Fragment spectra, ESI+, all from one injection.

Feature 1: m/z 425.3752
45.0348,0.19 69.0747,0.18 81.0695,0.25[C6H9+] 83.0845,0.20[C6H11+] 91.0543,0.23[C7H7+] 93.0696,0.37[C7H9+] 95.0842,1.00 105.0703,0.25[C8H9+] 107.0849,0.50[C8H11+] 109.1015,0.48[C8H13+]
110.1036,0.15 113.0952,0.12[C7H13O+] 119.0847,0.51[C9H11+] 123.1149,0.27 134.1051,0.19 135.1179,0.24 145.0997,0.12 147.1166,0.31[C11H15+] 149.1318,0.32[C11H17+] 161.1315,0.50[C12H17+]
163.1485,0.25[C12H19+] 164.1514,0.12 165.0905,0.12 185.1288,0.15 187.1467,0.19[C14H19+] 189.1618,0.35 203.1807,0.28 217.1924,0.24 244.2271,0.18 267.2073,0.13
268.2157,0.16 269.2261,0.19[C20H29+] 270.2286,0.18 285.2219,0.19[C20H29O+] 423.3589,0.18 425.3776,0.60[C30H49O+ (precursor)]
Result: Likely formula C30H48O ([M+H]+, ion C30H49O+). (p = 0.84). Retention time: 26.5 min.
Structure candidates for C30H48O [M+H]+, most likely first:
- CC=C(C=CC(C)C1CCC2C3=CCC4C(C)C(O)CCC4(C)C3CCC21C)C(C)C (15%)
- other (85%)

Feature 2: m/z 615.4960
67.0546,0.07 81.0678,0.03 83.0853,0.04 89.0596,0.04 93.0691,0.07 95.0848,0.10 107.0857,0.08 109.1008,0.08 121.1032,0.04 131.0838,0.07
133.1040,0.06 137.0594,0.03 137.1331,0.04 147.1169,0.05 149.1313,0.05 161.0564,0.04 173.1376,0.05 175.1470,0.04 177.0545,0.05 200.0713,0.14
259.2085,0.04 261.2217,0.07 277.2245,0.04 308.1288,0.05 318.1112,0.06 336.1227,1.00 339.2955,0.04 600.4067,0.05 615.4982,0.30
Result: The ion is C39H67O5+. A better scan would help confirm this. Much of the strong signal is not assigned to this ion. Retention time: 26.5 min.

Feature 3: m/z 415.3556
55.0544,0.03 95.0863,0.04 111.0431,0.05[C6H7O2+] 123.0801,0.04 135.0812,0.09[C9H11O+] 145.1012,0.06[C11H13+] 149.0957,0.03 151.0751,0.35[C9H11O2+] 152.0804,0.05 159.0825,0.03
161.0954,0.04 162.0665,0.05 163.1110,0.08[C11H15O+] 165.0908,0.06[C10H13O2+] 173.0967,0.06[C12H13O+] 175.1113,0.05[C12H15O+] 176.0825,0.11[C11H12O2+•] 177.0906,0.56[C11H13O2+] 191.1066,1.00[C12H15O2+] 192.1098,0.12
205.1221,0.48[C13H17O2+] 206.1240,0.04 415.3575,0.10[C28H47O2+ (precursor)]
Result: Ion formula probably C28H47O2+. (p = 0.55). Retention time: 26.5 min.
Structure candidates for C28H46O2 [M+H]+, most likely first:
- CC(=CCC1=CC(=O)C(C)=C(C)C1=O)CCCC(C)CCCC(C)CCCC(C)C (16%)
- CC(C)=CCCC(C)CCCC(C)CCCC1(C)CCc2cc(O)c(C)c(C)c2O1 (8%)
- other (76%)

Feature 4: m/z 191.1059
65.0390,0.08[C5H5+] 77.0386,0.18[C6H5+] 79.0538,0.08[C6H7+] 83.0120,0.07[C4H3O2+] 91.0540,0.28[C7H7+] 93.0317,0.04 93.0708,0.05 103.0537,0.07[C8H7+ (loss of C4H8O2)] 105.0442,0.12 105.0706,0.27[C8H9+ (loss of C4H6O2)]
107.0474,0.07 111.0447,0.08[C6H7O2+ (loss of C6H8)] 115.0534,0.29[C9H7+ (loss of C3H8O2)] 116.0618,0.07[C9H8+•] 121.0662,0.05 123.0809,0.09[C8H11O+ (loss of C4H4O)] 128.0616,0.20[C10H8+•] 129.0689,0.11[C10H9+ (loss of C2H6O2)] 130.0768,0.11[C10H10+•] 131.0490,0.06[C9H7O+ (loss of C3H8O)]
133.0647,0.12[C9H9O+ (loss of C3H6O)] 135.0811,0.32[C9H11O+ (loss of C3H4O)] 136.0839,0.06 143.0867,0.05 144.0600,0.05 145.1013,0.16[C11H13+ (loss of CH2O2)] 149.0956,0.08[C10H13O+ (loss of C2H2O)] 151.0756,0.06[C9H11O2+ (loss of C3H4)] 158.0738,0.11 161.0598,0.31[C10H9O2+ (loss of C2H6)]
162.0649,0.07 163.1116,0.11[C11H15O+ (loss of CO)] 173.0966,0.27[C12H13O+ (loss of H2O)] 175.0759,0.08[C11H11O2+ (loss of CH4)] 176.0809,0.41 191.1069,1.00[C12H15O2+ (precursor)]
Result: The ion is C12H15O2+. (p = 0.99). Retention time: 26.5 min.

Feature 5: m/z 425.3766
69.0695,0.30[C5H9+] 74.0967,0.15 83.0852,0.24[C6H11+] 91.0544,0.41[C7H7+] 93.0703,0.26[C7H9+] 95.0842,0.52 97.1014,0.50[C7H13+] 105.0691,0.16[C8H9+] 107.0852,0.82[C8H11+] 109.0999,1.00[C8H13+]
119.0870,0.22 121.1004,0.31[C9H13+] 127.1109,0.15[C8H15O+] 133.1016,0.20[C10H13+] 135.1156,0.42[C10H15+] 137.1411,0.17 145.0991,0.24 147.1150,0.72 149.1327,0.49[C11H17+] 159.1179,0.25
161.1359,0.44 173.1314,0.16[C13H17+] 178.1707,0.24 191.1784,0.20[C14H23+] 203.1781,0.19[C15H23+] 215.1756,0.37 217.1925,0.29 218.2002,0.23 267.2077,0.38 268.2184,0.16[C20H28+•]
269.2269,0.23[C20H29+] 271.2402,0.24[C20H31+] 295.2465,0.21 407.3636,0.21 423.3601,0.30 425.3764,0.75[C30H49O+ (precursor)]
Result: Likely formula C30H48O ([M+H]+, ion C30H49O+). Likely class: Steroids and steroid derivatives. (p = 0.72). Retention time: 26.5 min.
Structure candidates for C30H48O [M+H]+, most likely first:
- CC=C(C=CC(C)C1CCC2C3=CCC4C(C)C(O)CCC4(C)C3CCC21C)C(C)C (15%)
- CCC=C(CCC(C)C1CCC2C3=CC=C4CCCCC4(C)C3CCC21C)C(C)CO (4%)
- other (81%)

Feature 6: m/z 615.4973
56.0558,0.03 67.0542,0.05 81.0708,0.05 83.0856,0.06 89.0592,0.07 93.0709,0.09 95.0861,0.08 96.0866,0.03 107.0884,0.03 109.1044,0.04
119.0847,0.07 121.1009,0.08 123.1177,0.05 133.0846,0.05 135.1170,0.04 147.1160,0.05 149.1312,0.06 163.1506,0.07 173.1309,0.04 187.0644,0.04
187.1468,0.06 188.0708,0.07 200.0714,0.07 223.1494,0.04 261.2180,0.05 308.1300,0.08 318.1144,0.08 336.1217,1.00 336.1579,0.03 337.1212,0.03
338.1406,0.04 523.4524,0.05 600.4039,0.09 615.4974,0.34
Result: The ion is C39H67O5+. A better scan would help confirm this. Much of the strong signal is not assigned to this ion. Retention time: 26.5 min.

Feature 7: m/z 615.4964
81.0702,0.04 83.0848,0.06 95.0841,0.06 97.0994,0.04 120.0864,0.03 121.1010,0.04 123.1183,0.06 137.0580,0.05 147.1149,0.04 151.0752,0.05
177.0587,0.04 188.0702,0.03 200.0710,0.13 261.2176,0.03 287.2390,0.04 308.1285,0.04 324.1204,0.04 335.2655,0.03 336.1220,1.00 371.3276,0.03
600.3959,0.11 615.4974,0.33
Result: The ion is C39H67O5+. A better scan would help confirm this. Much of the strong signal is not assigned to this ion. Retention time: 26.6 min.

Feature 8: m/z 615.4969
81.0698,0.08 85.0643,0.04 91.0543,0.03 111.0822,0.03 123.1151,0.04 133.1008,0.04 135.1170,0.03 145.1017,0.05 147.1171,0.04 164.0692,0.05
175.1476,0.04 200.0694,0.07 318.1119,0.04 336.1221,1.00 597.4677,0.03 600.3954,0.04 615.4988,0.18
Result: The ion is C39H67O5+. A better scan would help confirm this. Much of the strong signal is not assigned to this ion. Retention time: 26.6 min.

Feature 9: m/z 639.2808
95.1071,0.07 109.1031,0.09 145.1000,0.11[C11H13+] 157.0998,0.10[C12H13+] 173.1307,0.08 237.0947,0.06 284.2510,0.07 407.2327,0.12[C25H31N2O3+] 420.2249,0.06 421.2385,0.14
422.2473,0.18[C30H32NO+] 458.2323,0.07[C29H32NO4+] 465.2321,0.14 466.2399,0.08 477.2394,0.10 492.2116,0.08[C27H30N3O6+] 503.2379,0.16[C29H33N3O5+•] 507.2833,0.12 508.2898,0.14 508.3665,0.07
535.2693,0.22 536.2780,0.16[C35H38NO4+] 537.2559,0.10 538.2631,0.07 551.2598,0.23 552.2748,0.58[C35H38NO5+ (loss of CHN3O2)] 553.2593,0.06 554.2797,0.07 560.2324,0.08[C35H32N2O5+•] 561.2575,0.07[C32H37N2O7+ (loss of C4H2N2)]
579.2557,0.13[C34H35N4O5+ (loss of C2H4O2)] 580.2634,0.07[C34H36N4O5+•] 581.2731,0.10[C34H37N4O5+ (loss of C2H2O2)] 600.2664,0.08[C34H38N3O7+ (loss of C2HN)] 637.2986,0.11 639.2793,1.00[C36H39N4O7+ (precursor)]
Result: Ion formula probably C36H39N4O7+. A better scan would help confirm this. (p = 0.60). Retention time: 26.6 min.

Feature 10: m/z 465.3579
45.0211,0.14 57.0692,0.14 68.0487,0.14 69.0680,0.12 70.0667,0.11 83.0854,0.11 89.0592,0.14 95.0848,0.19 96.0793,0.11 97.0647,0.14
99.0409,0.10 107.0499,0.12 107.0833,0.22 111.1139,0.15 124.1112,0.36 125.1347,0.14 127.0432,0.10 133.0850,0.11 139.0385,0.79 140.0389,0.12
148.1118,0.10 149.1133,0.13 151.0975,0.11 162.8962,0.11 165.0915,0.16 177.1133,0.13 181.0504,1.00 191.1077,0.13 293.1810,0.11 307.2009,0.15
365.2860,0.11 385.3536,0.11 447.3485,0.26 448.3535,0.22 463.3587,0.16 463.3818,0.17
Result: Precursor loses H2O to 447.3485. By mass alone: 165.0915 C10H13O2+, 148.1118 C10H14N+, 124.1112 C8H14N+, 107.0499 C7H7O+, 95.0848 C7H11+, 89.0592 C4H9O2+, 83.0854 C6H11+, 68.0487 C4H6N+, 57.0692 C4H9+. No confident formula. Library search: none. Retention time: 26.6 min.

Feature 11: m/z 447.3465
57.0355,0.11 57.0695,0.20[C4H9+] 67.0536,0.08[C5H7+] 69.0683,0.19 71.0846,0.11[C5H11+] 79.0542,0.07[C6H7+] 83.0867,0.15 99.0101,0.14 99.0429,0.07[C5H7O2+] 109.1031,0.27
111.0819,0.08 111.1143,0.11 123.0781,0.08 133.0649,0.08[C9H9O+] 137.1499,0.08 139.0744,0.08[C8H11O2+] 151.0762,0.48 157.0509,0.07 167.0707,1.00[C9H11O3+] 168.0710,0.15
177.0930,0.11 181.0494,0.39[C9H9O4+] 195.0650,0.13[C10H11O4+] 199.1487,0.07[C15H19+] 203.1033,0.07 205.0925,0.07 209.0791,0.12[C11H13O4+] 224.0988,0.08 235.1282,0.07 237.1115,0.13[C13H17O4+]
237.1744,0.08 263.1650,0.07[C16H23O3+] 275.2006,0.08[C18H27O2+] 301.2201,0.10 405.3723,0.11 447.3440,0.57[C28H47O4+ (precursor)]
Result: The ion is C28H47O4+. A better scan would help confirm this. (p = 0.96). Retention time: 26.6 min.

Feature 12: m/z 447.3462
55.0542,0.15[C4H7+] 57.0327,0.08[C3H5O+] 69.0689,0.14[C5H9+] 81.0705,0.07[C6H9+] 83.0859,0.16[C6H11+] 95.0868,0.17 96.8965,0.08 96.9818,0.08 112.0794,0.08 115.1103,0.07
118.9784,0.08 123.1139,0.08 137.0579,0.09 137.1310,0.15 139.0392,0.25[C7H7O3+] 139.0739,0.07 153.0555,0.07 165.0546,0.15[C9H9O3+] 167.0694,1.00[C9H11O3+] 168.0754,0.12
173.0997,0.07 177.1114,0.09 179.1053,0.07[C11H15O2+] 181.0486,0.38[C9H9O4+] 181.0787,0.08 195.1262,0.08 205.0844,0.15[C12H13O3+] 207.1368,0.08[C13H19O2+] 263.2349,0.08[C18H31O+] 265.1413,0.08[C15H21O4+]
299.2850,0.07 355.2721,0.09 389.3116,0.09 429.3378,0.08[C28H45O3+ (loss of H2O)] 445.3522,0.07 447.3469,0.59[C28H47O4+ (precursor)]
Result: The ion is C28H47O4+. A better scan would help confirm this. (p = 0.97). Retention time: 26.6 min.

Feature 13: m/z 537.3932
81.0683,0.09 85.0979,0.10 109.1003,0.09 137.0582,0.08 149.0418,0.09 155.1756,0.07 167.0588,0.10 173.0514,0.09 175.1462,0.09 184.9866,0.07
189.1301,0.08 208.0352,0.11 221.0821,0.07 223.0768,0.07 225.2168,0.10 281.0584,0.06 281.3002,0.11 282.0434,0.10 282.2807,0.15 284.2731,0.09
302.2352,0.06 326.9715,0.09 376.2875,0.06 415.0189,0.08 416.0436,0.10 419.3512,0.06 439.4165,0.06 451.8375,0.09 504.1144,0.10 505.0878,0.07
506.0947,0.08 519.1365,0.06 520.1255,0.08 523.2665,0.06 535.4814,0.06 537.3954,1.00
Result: Ion formula probably C35H53O4+. A better scan would help confirm this. Retention time: 26.6 min.

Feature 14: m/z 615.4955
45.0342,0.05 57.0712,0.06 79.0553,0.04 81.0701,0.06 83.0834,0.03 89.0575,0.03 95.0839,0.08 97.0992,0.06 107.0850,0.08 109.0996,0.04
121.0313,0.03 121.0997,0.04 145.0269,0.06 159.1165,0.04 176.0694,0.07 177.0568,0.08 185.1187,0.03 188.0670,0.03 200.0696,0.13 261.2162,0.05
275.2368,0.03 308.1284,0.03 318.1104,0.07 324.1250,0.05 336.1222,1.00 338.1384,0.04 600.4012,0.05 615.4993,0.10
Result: The ion is C39H67O5+. A better scan would help confirm this. Much of the strong signal is not assigned to this ion. Retention time: 26.6 min.

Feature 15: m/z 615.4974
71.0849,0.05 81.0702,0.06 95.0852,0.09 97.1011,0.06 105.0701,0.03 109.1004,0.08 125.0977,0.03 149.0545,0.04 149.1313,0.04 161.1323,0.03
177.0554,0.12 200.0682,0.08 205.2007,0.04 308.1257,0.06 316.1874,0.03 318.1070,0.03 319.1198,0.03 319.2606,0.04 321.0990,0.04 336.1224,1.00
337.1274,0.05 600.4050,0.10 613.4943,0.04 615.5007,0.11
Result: The ion is C39H67O5+. A better scan would help confirm this. Much of the strong signal is not assigned to this ion. Retention time: 26.6 min.

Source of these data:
Sample origin: Nepenthes x ventrata
MS platform: Bruker Daltonics maXis series
Run details: treatment: fed Drosophila melanogaster; method: concentrated injection, positive mode; material: leaf blade; extract: polar (methanol buffer); time: 72 h
Title: MetaboLights MTBLS1783 - GNPS Metabolomics Analysis Reveals Tissue-Specific Metabolite Compositions in Leaf Blade and Traps of Carnivorous Nepenthes Plants.
Keywords: GNPS Metabolomics MetaboLights
